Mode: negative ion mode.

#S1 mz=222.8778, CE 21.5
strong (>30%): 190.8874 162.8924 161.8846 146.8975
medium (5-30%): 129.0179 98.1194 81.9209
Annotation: Reads as inorganic or metal-containing ion. Estimated probability 0.80. Observed at 14.6 min.

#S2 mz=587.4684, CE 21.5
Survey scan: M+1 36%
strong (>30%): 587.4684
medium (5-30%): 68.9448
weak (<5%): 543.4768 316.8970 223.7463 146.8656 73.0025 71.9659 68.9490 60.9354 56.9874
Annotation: Ion formula probably C37H63O5-. This scan alone may not settle the call. Observed at 14.6 min.

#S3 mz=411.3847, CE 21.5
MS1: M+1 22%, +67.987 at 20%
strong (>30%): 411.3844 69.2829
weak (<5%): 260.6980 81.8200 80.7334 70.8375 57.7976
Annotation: Ion formula probably C26H51O3-. This scan alone may not settle the call. Observed at 14.6 min.

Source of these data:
Source: Solanum lycopersicum
Mass spectrometer: Thermo Q Exactive Plus Orbitrap
Preparation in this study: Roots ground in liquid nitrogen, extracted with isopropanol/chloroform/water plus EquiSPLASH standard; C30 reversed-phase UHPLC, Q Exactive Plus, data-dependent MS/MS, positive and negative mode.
Method: C30 reversed phase, negative mode
Strain: Moneymaker
Extract: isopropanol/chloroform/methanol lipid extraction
Material: roots
Treatment: hypoxia (48 h waterlogging)
Data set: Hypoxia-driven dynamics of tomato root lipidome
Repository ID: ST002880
